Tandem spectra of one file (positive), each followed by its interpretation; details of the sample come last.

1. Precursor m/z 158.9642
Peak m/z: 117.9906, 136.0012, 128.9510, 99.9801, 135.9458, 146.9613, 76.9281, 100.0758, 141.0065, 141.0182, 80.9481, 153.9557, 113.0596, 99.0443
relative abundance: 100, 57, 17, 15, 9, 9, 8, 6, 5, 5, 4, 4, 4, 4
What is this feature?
Reads as inorganic or metal-containing ion. This scan alone may not settle the call. RT 0.6 min.

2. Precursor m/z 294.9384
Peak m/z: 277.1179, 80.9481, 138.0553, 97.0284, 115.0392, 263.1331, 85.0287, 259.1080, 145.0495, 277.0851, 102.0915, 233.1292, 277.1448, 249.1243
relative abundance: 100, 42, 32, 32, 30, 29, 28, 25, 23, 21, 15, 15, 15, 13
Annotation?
Reads as inorganic or metal-containing ion. This scan alone may not settle the call. RT 0.6 min.

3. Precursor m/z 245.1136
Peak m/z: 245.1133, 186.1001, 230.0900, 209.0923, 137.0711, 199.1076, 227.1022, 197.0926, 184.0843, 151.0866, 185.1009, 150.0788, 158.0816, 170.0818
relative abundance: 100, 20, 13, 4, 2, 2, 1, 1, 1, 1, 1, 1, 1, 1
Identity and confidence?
[M+H]+ of C10H16N2O5, probably Palythine, COC1=C(NCC(=O)O)CC(O)(CO)CC1=N. RT 0.7 min.
Peak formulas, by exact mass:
  m/z 137.0711 C7H9N2O+ (loss of C3H8O4)
  m/z 151.0866 C8H11N2O+ (loss of C2H6O4)
  m/z 197.0926 C9H13N2O3+ (loss of CH4O2)
  m/z 199.1076 C9H15N2O3+ (loss of CH2O2)
  m/z 209.0923 C10H13N2O3+ (loss of 2 H2O)
  m/z 227.1022 C10H15N2O4+ (loss of H2O)
  m/z 230.0900 C9H14N2O5+•
  m/z 245.1133 precursor
Structure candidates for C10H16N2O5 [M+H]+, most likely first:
  Palythine, COC1=C(NCC(=O)O)CC(O)(CO)CC1=N (0.79)
  none of these (0.21)

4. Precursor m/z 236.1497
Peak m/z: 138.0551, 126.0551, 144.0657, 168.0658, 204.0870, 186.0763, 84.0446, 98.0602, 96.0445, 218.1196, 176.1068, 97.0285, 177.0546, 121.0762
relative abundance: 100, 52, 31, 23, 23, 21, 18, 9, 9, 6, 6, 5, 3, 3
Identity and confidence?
Unassigned. RT 0.7 min.

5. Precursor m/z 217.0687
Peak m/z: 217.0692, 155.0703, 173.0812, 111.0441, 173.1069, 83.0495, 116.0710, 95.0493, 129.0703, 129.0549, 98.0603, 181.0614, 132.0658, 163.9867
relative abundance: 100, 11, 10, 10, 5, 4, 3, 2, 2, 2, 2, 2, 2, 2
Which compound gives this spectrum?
Ion formula C7H14NaO6+; adduct and structure open. This scan alone may not settle the call. RT 0.7 min.

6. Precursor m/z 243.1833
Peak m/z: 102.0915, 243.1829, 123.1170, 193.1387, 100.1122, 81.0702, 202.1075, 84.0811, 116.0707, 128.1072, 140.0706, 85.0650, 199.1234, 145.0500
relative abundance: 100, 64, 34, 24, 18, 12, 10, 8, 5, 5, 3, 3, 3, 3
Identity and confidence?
Small ions: 123.1170 C9H15+, 116.0707 C5H10NO2+, 102.0915 C5H12NO+, 100.1122 C6H14N+, 84.0811 C5H10N+, 81.0702 C6H9+. RT 0.7 min.

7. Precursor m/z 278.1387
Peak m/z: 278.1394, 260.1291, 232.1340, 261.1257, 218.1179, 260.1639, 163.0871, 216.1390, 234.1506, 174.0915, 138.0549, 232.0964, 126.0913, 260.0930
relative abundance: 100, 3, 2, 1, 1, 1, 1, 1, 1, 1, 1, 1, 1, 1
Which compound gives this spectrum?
Best ion formula, uncertain: C15H20NO4+. RT 0.7 min.
Peak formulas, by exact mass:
  m/z 126.0913 C7H12NO+ (loss of C8H8O3)
  m/z 138.0549 C7H8NO2+ (loss of C8H12O2)
  m/z 174.0915 C11H12NO+ (loss of C4H8O3)
  m/z 216.1390 C14H18NO+ (loss of CH2O3)
  m/z 218.1179 C13H16NO2+ (loss of C2H4O2)
  m/z 232.0964 C13H14NO3+ (loss of C2H6O)
  m/z 232.1340 C14H18NO2+ (loss of CH2O2)
  m/z 260.1291 C15H18NO3+ (loss of H2O)
  m/z 278.1394 precursor

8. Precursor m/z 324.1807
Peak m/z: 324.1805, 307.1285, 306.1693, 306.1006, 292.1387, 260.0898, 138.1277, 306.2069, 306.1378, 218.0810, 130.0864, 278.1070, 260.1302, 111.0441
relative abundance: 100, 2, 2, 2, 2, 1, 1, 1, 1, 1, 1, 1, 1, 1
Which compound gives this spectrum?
Ion formula C17H26NO5+; adduct and structure open. This ion alone may not settle the call. RT 0.8 min.

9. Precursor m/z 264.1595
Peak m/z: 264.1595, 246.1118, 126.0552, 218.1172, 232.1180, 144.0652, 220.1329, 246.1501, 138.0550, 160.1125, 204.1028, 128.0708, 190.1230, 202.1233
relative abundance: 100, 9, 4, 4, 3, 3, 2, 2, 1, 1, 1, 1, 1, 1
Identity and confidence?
Best ion formula, uncertain: C15H22NO3+. RT 0.8 min.
Peak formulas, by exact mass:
  m/z 126.0552 C6H8NO2+ (loss of C9H14O)
  m/z 128.0708 C6H10NO2+ (loss of C9H12O)
  m/z 138.0550 C7H8NO2+ (loss of C8H14O)
  m/z 144.0652 C6H10NO3+ (loss of C9H12)
  m/z 160.1125 C11H14N+ (loss of C4H8O3)
  m/z 190.1230 C12H16NO+ (loss of C3H6O2)
  m/z 202.1233 C13H16NO+ (loss of C2H6O2)
  m/z 204.1028 C12H14NO2+ (loss of C3H8O)
  m/z 218.1172 C13H16NO2+ (loss of C2H6O)
  m/z 220.1329 C13H18NO2+ (loss of C2H4O)
  m/z 246.1501 C15H20NO2+ (loss of H2O)
  m/z 264.1595 precursor

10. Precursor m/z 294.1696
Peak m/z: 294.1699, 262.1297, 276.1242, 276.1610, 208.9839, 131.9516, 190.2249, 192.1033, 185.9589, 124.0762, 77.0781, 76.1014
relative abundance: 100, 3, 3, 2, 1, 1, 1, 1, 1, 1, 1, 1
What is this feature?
Ion formula C16H24NO4+; adduct and structure open. This scan alone may not settle the call. RT 0.8 min.

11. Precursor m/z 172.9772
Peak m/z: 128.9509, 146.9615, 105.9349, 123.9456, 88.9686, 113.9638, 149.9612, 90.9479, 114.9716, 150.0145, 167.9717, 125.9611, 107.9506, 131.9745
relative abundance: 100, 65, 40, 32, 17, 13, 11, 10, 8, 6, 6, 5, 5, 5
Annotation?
Reads as inorganic or metal-containing ion. RT 0.8 min.

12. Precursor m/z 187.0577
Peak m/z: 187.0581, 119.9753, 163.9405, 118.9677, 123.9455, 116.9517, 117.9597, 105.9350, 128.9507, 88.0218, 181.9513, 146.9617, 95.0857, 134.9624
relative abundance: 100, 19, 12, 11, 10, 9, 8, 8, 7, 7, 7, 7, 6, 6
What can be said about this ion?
Best ion formula, uncertain: C6H12NaO5+. This scan alone may not settle the call. RT 0.8 min.

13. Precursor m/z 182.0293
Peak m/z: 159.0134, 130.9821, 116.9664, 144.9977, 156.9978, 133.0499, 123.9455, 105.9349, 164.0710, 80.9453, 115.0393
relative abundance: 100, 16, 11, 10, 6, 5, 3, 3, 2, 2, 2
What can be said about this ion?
Reads as inorganic or metal-containing ion. This scan alone may not settle the call. RT 0.8 min.

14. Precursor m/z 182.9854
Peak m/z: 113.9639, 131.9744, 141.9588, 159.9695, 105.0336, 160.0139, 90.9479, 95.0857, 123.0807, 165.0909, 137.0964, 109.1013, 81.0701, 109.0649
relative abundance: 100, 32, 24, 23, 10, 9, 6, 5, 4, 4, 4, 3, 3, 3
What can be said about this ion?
Likely iron adduct ion: FeC5H7N2O2+. This scan alone may not settle the call. RT 0.8 min.

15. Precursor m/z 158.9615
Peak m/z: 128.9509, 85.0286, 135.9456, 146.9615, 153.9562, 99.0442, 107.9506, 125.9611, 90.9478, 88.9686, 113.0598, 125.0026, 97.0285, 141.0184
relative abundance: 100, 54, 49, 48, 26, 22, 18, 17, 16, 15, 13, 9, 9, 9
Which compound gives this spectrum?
Reads as inorganic or metal-containing ion. RT 0.9 min.

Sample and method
Source given for the study: environmental samples
Mass spectrometer: Q-Exactive
Preparation in this study: Dissolved organic matter extracts analysed by untargeted LC-MS/MS on a Q-Exactive instrument.
Method: Q-Exactive LC-MS/MS
Material: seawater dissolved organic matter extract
Study: DOM Scripps Pier - 02162016
